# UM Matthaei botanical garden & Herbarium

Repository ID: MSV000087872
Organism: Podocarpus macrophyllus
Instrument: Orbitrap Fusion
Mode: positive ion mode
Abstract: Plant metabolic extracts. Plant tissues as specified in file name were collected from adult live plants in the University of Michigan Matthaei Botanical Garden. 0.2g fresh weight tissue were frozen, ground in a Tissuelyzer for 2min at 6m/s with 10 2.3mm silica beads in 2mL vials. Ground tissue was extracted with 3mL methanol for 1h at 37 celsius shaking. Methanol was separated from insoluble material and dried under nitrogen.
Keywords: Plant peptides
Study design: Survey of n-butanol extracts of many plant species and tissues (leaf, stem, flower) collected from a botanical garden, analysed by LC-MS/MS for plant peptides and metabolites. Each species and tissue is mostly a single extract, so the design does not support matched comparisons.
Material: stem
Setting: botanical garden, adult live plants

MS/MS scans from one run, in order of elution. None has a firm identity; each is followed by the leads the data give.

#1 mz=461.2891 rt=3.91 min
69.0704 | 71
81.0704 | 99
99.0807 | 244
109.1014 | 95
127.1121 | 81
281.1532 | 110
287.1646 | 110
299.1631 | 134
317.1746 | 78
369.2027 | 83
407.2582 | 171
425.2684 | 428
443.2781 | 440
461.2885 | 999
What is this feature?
The ion is C27H41O6+. (p = 1.00).
Peaks:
  69.0704: C5H9+
  81.0704: C6H9+
  99.0807: C6H11O+
  109.1014: C8H13+
  127.1121: C8H15O+
  287.1646: C18H23O3+
  317.1746: C19H25O4+
  407.2582: C27H35O3+ (3 H2O lost)
  425.2684: C27H37O4+ (2 H2O lost)
  461.2885: C27H41O6+ precursor

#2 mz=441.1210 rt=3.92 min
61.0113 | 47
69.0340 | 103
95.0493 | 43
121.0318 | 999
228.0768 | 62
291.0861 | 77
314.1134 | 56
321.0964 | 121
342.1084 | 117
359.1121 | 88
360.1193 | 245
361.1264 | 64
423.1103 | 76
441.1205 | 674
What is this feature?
Ion C20H25O9S+, likely [M+H]+ of C20H24O9S; structure open. (p = 0.78).
Candidates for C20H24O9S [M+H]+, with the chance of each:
  C[S+]([O-])CC(C)(O)C1OC(=O)C=C2C3(C)C4OC4C(O)C4(C)C(=O)OC(C43)C3OC231 0.16
  none of these 0.84
Peaks:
  61.0113: C2H5S+
  69.0340: C4H5O+
  95.0493: C6H7O+
  121.0318: C4H9O2S+
  291.0861: C15H15O6+
  321.0964: C16H17O7+
  359.1121: C19H19O7+ (CH6O2S lost)
  423.1103: C20H23O8S+ (H2O lost)
  441.1205: C20H25O9S+ precursor

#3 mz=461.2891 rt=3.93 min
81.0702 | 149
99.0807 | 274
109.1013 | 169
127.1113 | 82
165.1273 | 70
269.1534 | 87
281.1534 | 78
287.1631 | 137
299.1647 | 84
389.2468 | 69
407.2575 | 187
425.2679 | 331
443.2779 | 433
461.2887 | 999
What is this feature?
The ion is C27H41O6+. (p = 1.00).
Peaks:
  81.0702: C6H9+
  99.0807: C6H11O+
  109.1013: C8H13+
  127.1113: C8H15O+
  165.1273: C11H17O+
  269.1534: C18H21O2+
  299.1647: C19H23O3+
  389.2468: C27H33O2+ (H8O4 lost)
  407.2575: C27H35O3+ (3 H2O lost)
  425.2679: C27H37O4+ (2 H2O lost)
  461.2887: C27H41O6+ precursor

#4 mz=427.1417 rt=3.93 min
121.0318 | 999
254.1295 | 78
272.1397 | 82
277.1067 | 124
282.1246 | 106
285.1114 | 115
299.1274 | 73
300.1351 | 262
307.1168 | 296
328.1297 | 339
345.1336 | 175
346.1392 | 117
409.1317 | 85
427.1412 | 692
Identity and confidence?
Ion C20H27O8S+, likely [M+H]+ of C20H26O8S; structure open. Class: Naphthopyrans. (p = 0.85).
Peaks:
  121.0318: C4H9O2S+
  277.1067: C15H17O5+
  282.1246: C18H18O3+•
  299.1274: C18H19O4+
  300.1351: C18H20O4+•
  345.1336: C19H21O6+ (CH6O2S lost)
  409.1317: C20H25O7S+ (H2O lost)
  427.1412: C20H27O8S+ precursor

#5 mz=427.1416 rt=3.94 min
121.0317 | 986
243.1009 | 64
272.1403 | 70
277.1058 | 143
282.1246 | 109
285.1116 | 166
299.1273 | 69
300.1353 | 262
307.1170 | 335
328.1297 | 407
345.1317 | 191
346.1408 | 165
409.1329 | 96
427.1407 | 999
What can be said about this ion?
Ion C20H27O8S+, likely [M+H]+ of C20H26O8S; structure open. Class: Naphthopyrans. (p = 0.85).
Peaks:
  121.0317: C4H9O2S+
  243.1009: C15H15O3+
  282.1246: C18H18O3+•
  285.1116: C17H17O4+
  299.1273: C18H19O4+
  300.1353: C18H20O4+•
  307.1170: C16H19O6+
  346.1408: C19H22O6+•
  409.1329: C20H25O7S+ (H2O lost)
  427.1407: C20H27O8S+ precursor

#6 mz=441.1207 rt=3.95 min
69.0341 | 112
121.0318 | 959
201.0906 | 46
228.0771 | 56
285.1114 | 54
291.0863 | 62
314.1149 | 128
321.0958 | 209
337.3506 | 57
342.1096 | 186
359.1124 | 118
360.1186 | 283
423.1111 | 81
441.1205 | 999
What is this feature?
Ion C20H25O9S+, likely [M+H]+ of C20H24O9S; structure open. (p = 0.78).
Candidates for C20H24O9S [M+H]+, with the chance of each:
  C[S+]([O-])CC(C)(O)C1OC(=O)C=C2C3(C)C4OC4C(O)C4(C)C(=O)OC(C43)C3OC231 0.16
  none of these 0.84
Peaks:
  69.0341: C4H5O+
  121.0318: C4H9O2S+
  201.0906: C13H13O2+
  291.0863: C15H15O6+
  314.1149: C18H18O5+•
  342.1096: C19H18O6+•
  359.1124: C19H19O7+ (CH6O2S lost)
  423.1111: C20H23O8S+ (H2O lost)
  441.1205: C20H25O9S+ precursor

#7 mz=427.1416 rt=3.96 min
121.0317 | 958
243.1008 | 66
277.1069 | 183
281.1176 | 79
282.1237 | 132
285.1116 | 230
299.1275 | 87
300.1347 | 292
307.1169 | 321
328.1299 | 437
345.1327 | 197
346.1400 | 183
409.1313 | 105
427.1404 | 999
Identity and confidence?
Ion C20H27O8S+, likely [M+H]+ of C20H26O8S; structure open. Class: Naphthopyrans. (p = 0.85).
Peaks:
  121.0317: C4H9O2S+
  243.1008: C15H15O3+
  277.1069: C15H17O5+
  281.1176: C18H17O3+
  285.1116: C17H17O4+
  299.1275: C18H19O4+
  307.1169: C16H19O6+
  328.1299: C19H20O5+•
  345.1327: C19H21O6+ (CH6O2S lost)
  409.1313: C20H25O7S+ (H2O lost)
  427.1404: C20H27O8S+ precursor

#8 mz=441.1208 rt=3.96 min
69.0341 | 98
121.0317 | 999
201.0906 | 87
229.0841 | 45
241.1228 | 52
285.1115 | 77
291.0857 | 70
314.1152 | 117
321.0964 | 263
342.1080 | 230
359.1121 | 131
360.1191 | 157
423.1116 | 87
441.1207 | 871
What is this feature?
Ion C20H25O9S+, likely [M+H]+ of C20H24O9S; structure open. Class: Naphthopyrans. (p = 0.79).
Candidates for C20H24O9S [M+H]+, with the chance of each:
  C[S+]([O-])CC(C)(O)C1OC(=O)C=C2C3(C)C4OC4C(O)C4(C)C(=O)OC(C43)C3OC231 0.16
  none of these 0.84
Peaks:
  69.0341: C4H5O+
  121.0317: C4H9O2S+
  201.0906: C13H13O2+
  241.1228: C16H17O2+
  285.1115: C17H17O4+
  291.0857: C15H15O6+
  314.1152: C18H18O5+•
  321.0964: C16H17O7+
  359.1121: C19H19O7+ (CH6O2S lost)
  423.1116: C20H23O8S+ (H2O lost)
  441.1207: C20H25O9S+ precursor

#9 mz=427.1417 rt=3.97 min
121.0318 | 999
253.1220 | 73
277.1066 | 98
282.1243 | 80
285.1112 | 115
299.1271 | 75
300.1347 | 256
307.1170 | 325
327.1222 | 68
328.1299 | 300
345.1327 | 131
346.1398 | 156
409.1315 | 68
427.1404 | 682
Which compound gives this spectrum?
Ion C20H27O8S+, likely [M+H]+ of C20H26O8S; structure open. Class: Naphthopyrans. (p = 0.85).
Peaks:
  121.0318: C4H9O2S+
  253.1220: C17H17O2+
  277.1066: C15H17O5+
  299.1271: C18H19O4+
  307.1170: C16H19O6+
  327.1222: C19H19O5+
  328.1299: C19H20O5+•
  345.1327: C19H21O6+ (CH6O2S lost)
  409.1315: C20H25O7S+ (H2O lost)
  427.1404: C20H27O8S+ precursor

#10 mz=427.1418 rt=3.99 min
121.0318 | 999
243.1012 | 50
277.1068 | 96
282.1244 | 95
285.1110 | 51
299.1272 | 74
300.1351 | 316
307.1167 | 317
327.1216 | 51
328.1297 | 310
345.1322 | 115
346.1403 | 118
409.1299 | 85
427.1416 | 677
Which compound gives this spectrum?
Ion C20H27O8S+, likely [M+H]+ of C20H26O8S; structure open. Class: Naphthopyrans. (p = 0.85).
Peaks:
  121.0318: C4H9O2S+
  243.1012: C15H15O3+
  277.1068: C15H17O5+
  299.1272: C18H19O4+
  300.1351: C18H20O4+•
  328.1297: C19H20O5+•
  346.1403: C19H22O6+•
  427.1416: C20H27O8S+ precursor

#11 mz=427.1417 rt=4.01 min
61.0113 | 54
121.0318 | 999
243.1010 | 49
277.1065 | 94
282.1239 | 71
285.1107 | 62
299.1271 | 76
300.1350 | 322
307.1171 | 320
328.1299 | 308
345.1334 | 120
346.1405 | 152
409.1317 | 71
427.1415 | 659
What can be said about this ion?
Ion C20H27O8S+, likely [M+H]+ of C20H26O8S; structure open. Class: Naphthopyrans. (p = 0.85).
Peaks:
  61.0113: C2H5S+
  121.0318: C4H9O2S+
  243.1010: C15H15O3+
  277.1065: C15H17O5+
  299.1271: C18H19O4+
  300.1350: C18H20O4+•
  307.1171: C16H19O6+
  328.1299: C19H20O5+•
  345.1334: C19H21O6+ (CH6O2S lost)
  346.1405: C19H22O6+•
  409.1317: C20H25O7S+ (H2O lost)
  427.1415: C20H27O8S+ precursor

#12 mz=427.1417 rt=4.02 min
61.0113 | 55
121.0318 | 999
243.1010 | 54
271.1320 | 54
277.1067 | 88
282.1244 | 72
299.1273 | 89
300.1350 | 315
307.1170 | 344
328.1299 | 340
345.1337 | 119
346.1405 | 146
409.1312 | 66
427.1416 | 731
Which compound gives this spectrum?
Ion C20H27O8S+, likely [M+H]+ of C20H26O8S; structure open. Class: Naphthopyrans. (p = 0.85).
Peaks:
  61.0113: C2H5S+
  121.0318: C4H9O2S+
  243.1010: C15H15O3+
  277.1067: C15H17O5+
  299.1273: C18H19O4+
  300.1350: C18H20O4+•
  307.1170: C16H19O6+
  328.1299: C19H20O5+•
  345.1337: C19H21O6+ (CH6O2S lost)
  346.1405: C19H22O6+•
  409.1312: C20H25O7S+ (H2O lost)
  427.1416: C20H27O8S+ precursor

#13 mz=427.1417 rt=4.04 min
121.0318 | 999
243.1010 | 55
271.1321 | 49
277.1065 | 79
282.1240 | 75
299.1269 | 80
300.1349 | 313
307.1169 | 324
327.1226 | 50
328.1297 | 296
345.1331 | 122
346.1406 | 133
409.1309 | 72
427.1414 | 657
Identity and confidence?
Ion C20H27O8S+, likely [M+H]+ of C20H26O8S; structure open. (p = 0.85).
Peaks:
  121.0318: C4H9O2S+
  243.1010: C15H15O3+
  271.1321: C17H19O3+
  277.1065: C15H17O5+
  300.1349: C18H20O4+•
  307.1169: C16H19O6+
  327.1226: C19H19O5+
  328.1297: C19H20O5+•
  345.1331: C19H21O6+ (CH6O2S lost)
  346.1406: C19H22O6+•
  409.1309: C20H25O7S+ (H2O lost)
  427.1414: C20H27O8S+ precursor

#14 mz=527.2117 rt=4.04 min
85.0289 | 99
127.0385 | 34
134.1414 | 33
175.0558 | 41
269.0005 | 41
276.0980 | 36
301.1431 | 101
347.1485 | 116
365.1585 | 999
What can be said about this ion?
Ion C25H35O12+, likely [M+H]+ of C25H34O12; structure open.

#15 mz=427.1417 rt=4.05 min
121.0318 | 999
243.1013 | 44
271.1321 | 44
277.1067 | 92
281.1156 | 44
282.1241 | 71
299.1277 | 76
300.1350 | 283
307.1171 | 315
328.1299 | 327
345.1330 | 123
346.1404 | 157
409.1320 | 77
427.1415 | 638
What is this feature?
Ion C20H27O8S+, likely [M+H]+ of C20H26O8S; structure open. Class: Naphthopyrans. (p = 0.85).
Peaks:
  121.0318: C4H9O2S+
  243.1013: C15H15O3+
  271.1321: C17H19O3+
  277.1067: C15H17O5+
  299.1277: C18H19O4+
  300.1350: C18H20O4+•
  307.1171: C16H19O6+
  328.1299: C19H20O5+•
  345.1330: C19H21O6+ (CH6O2S lost)
  346.1404: C19H22O6+•
  409.1320: C20H25O7S+ (H2O lost)
  427.1415: C20H27O8S+ precursor

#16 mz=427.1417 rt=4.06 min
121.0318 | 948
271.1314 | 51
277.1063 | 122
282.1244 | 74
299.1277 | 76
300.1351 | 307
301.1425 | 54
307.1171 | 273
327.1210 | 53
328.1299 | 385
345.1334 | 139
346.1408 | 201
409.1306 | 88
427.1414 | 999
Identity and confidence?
Ion C20H27O8S+, likely [M+H]+ of C20H26O8S; structure open. Class: Naphthopyrans. (p = 0.85).
Peaks:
  121.0318: C4H9O2S+
  277.1063: C15H17O5+
  299.1277: C18H19O4+
  300.1351: C18H20O4+•
  307.1171: C16H19O6+
  328.1299: C19H20O5+•
  345.1334: C19H21O6+ (CH6O2S lost)
  346.1408: C19H22O6+•
  409.1306: C20H25O7S+ (H2O lost)
  427.1414: C20H27O8S+ precursor

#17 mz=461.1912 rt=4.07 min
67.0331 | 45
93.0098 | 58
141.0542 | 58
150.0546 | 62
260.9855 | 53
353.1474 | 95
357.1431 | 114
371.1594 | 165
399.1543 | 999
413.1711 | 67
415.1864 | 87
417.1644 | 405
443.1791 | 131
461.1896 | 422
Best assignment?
The ion is C23H29N2O8+. This scan alone may not settle the call. (p = 0.93).
Peaks:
  141.0542: C7H9O3+
  150.0546: C8H8NO2+
  357.1431: C16H23NO8+•
  371.1594: C20H23N2O5+ (C3H6O3 lost)
  399.1543: C21H23N2O6+ (C2H6O2 lost)
  413.1711: C22H25N2O6+ (CH4O2 lost)
  415.1864: C22H27N2O6+ (CH2O2 lost)
  461.1896: C23H29N2O8+ precursor

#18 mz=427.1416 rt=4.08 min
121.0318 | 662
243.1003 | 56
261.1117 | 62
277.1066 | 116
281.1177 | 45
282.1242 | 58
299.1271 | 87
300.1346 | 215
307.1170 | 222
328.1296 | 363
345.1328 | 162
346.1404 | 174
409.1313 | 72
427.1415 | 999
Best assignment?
Ion C20H27O8S+, likely [M+H]+ of C20H26O8S; structure open. (p = 0.85).
Peaks:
  121.0318: C4H9O2S+
  261.1117: C15H17O4+
  277.1066: C15H17O5+
  281.1177: C18H17O3+
  299.1271: C18H19O4+
  307.1170: C16H19O6+
  345.1328: C19H21O6+ (CH6O2S lost)
  346.1404: C19H22O6+•
  409.1313: C20H25O7S+ (H2O lost)
  427.1415: C20H27O8S+ precursor

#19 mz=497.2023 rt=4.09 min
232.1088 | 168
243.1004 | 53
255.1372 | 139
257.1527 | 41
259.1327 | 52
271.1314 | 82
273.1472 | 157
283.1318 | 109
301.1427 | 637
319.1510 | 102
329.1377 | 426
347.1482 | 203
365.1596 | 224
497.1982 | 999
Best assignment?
Ranked ion formulas (unconfirmed): C25H29N4O7+ 0.10. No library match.

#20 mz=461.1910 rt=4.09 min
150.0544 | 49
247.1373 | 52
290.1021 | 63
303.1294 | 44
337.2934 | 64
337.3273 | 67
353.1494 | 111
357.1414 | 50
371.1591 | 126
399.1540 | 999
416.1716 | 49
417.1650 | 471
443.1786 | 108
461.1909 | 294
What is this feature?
The ion is C23H29N2O8+. This scan alone may not settle the call.

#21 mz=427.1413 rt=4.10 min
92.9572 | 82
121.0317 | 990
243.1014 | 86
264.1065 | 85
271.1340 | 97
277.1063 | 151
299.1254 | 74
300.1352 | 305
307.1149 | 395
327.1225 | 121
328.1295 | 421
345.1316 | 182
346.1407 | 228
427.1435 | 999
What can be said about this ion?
Ion C20H27O8S+, likely [M+H]+ of C20H26O8S; structure open. Class: Naphthopyrans. (p = 0.84).
Peaks:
  121.0317: C4H9O2S+
  243.1014: C15H15O3+
  271.1340: C17H19O3+
  300.1352: C18H20O4+•
  327.1225: C19H19O5+
  346.1407: C19H22O6+•
  427.1435: C20H27O8S+ precursor

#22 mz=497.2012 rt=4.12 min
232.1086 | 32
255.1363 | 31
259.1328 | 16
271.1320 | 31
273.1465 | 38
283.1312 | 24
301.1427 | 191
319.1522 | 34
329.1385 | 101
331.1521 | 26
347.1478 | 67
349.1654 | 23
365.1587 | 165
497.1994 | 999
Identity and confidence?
Ion C24H33O11+, likely [M+H]+ of C24H32O11; structure open. (p = 0.89).
Peaks:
  232.1086: C14H16O3+•
  259.1328: C16H19O3+
  301.1427: C18H21O4+
  329.1385: C19H21O5+
  349.1654: C19H25O6+
  365.1587: C19H25O7+
  497.1994: C24H33O11+ precursor

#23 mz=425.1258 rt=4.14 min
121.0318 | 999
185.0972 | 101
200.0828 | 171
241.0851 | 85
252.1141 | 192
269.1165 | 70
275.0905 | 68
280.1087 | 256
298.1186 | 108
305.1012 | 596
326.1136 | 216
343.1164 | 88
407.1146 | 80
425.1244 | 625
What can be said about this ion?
Tentatively C[S+]([O-])CC(C)(O)C1OC(=O)C=C2C3(C)C4OC4CC4(C)C(=O)OC(C43)C3OC231 or a related isomer (C20H24O8S, [M+H]+). Class: Naphthopyrans. (p = 0.52).
Peaks:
  121.0318: C4H9O2S+
  185.0972: C13H13O+
  200.0828: C13H12O2+•
  252.1141: C17H16O2+•
  269.1165: C17H17O3+
  280.1087: C18H16O3+•
  305.1012: C16H17O6+
  425.1244: C20H25O8S+ precursor

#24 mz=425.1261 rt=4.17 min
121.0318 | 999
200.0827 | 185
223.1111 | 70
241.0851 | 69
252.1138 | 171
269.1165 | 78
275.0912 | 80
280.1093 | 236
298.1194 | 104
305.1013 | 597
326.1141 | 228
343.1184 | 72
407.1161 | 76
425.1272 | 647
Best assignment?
Tentatively C[S+]([O-])CC(C)(O)C1OC(=O)C=C2C3(C)C4OC4CC4(C)C(=O)OC(C43)C3OC231 or a related isomer (C20H24O8S, [M+H]+). Class: Naphthopyrans. (p = 0.52).
Peaks:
  121.0318: C4H9O2S+
  200.0827: C13H12O2+•
  223.1111: C16H15O+
  252.1138: C17H16O2+•
  269.1165: C17H17O3+
  275.0912: C15H15O5+
  280.1093: C18H16O3+•
  298.1194: C18H18O4+•
  305.1013: C16H17O6+
  326.1141: C19H18O5+•
  343.1184: C19H19O6+ (CH6O2S lost)
  407.1161: C20H23O7S+ (H2O lost)
  425.1272: C20H25O8S+ precursor

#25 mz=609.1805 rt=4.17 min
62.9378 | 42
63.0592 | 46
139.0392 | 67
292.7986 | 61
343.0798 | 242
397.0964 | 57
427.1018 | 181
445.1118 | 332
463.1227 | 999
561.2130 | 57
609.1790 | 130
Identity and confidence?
Tentatively COc1cc(-c2cc(=O)c3c(O)c(C4OC(CO)C(O)C(O)C4OC4OC(C)C(O)C(O)C4O)c(O)cc3o2)ccc1O or a related isomer (C28H32O15, [M+H]+). (p = 0.52).
Peaks:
  139.0392: C7H7O3+
  427.1018: C22H19O9+
  445.1118: C22H21O10+
  463.1227: C22H23O11+
  609.1790: C28H33O15+ precursor

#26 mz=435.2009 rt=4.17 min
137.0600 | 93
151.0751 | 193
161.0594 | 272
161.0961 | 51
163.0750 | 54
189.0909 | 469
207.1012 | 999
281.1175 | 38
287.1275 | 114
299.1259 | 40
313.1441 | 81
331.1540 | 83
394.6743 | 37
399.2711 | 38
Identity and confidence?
Ion C23H31O8+, likely [M+H]+ of C23H30O8; structure open. (p = 0.75).
Candidates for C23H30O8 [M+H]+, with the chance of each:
  COc1cc(C2Oc3c(OC)cc(CCCO)cc3C2CO)ccc1OC(CO)CO 0.26
  COc1cc(C2Oc3c(OC)cc(CCCO)cc3C2CO)ccc1OC(O)CCO 0.05
  none of these 0.69
Peaks:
  137.0600: C8H9O2+
  151.0751: C9H11O2+
  161.0594: C10H9O2+
  161.0961: C11H13O+
  163.0750: C10H11O2+
  189.0909: C12H13O2+
  207.1012: C12H15O3+
  287.1275: C17H19O4+
  313.1441: C19H21O4+
  331.1540: C19H23O5+

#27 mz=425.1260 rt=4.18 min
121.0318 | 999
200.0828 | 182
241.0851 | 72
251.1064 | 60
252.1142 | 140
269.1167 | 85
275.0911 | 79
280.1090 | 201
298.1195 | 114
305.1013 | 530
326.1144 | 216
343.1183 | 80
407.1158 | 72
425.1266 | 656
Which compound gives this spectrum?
Tentatively C[S+]([O-])CC(C)(O)C1OC(=O)C=C2C3(C)C4OC4CC4(C)C(=O)OC(C43)C3OC231 or a related isomer (C20H24O8S, [M+H]+). Class: Naphthopyrans. (p = 0.52).
Peaks:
  121.0318: C4H9O2S+
  200.0828: C13H12O2+•
  251.1064: C17H15O2+
  252.1142: C17H16O2+•
  269.1167: C17H17O3+
  275.0911: C15H15O5+
  280.1090: C18H16O3+•
  298.1195: C18H18O4+•
  305.1013: C16H17O6+
  326.1144: C19H18O5+•
  343.1183: C19H19O6+ (CH6O2S lost)
  407.1158: C20H23O7S+ (H2O lost)
  425.1266: C20H25O8S+ precursor

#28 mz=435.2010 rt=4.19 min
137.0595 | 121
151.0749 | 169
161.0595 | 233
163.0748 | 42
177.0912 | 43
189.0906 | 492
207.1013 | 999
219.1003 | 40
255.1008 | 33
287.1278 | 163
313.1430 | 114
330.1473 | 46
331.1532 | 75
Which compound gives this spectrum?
Ion C23H31O8+, likely [M+H]+ of C23H30O8; structure open. (p = 0.76).
Candidates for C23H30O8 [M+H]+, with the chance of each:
  COc1cc(C2Oc3c(OC)cc(CCCO)cc3C2CO)ccc1OC(CO)CO 0.26
  COc1cc(C2Oc3c(OC)cc(CCCO)cc3C2CO)ccc1OC(O)CCO 0.05
  none of these 0.69
Peaks:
  137.0595: C8H9O2+
  151.0749: C9H11O2+
  161.0595: C10H9O2+
  163.0748: C10H11O2+
  177.0912: C11H13O2+
  189.0906: C12H13O2+
  207.1013: C12H15O3+
  287.1278: C17H19O4+
  313.1430: C19H21O4+

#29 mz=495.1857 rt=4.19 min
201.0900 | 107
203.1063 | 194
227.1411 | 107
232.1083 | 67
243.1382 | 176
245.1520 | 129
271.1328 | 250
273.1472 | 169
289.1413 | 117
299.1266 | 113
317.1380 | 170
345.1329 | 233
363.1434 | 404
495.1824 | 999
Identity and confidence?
Neutral losses: C5H8O4 to 363.1434. No confident formula. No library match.
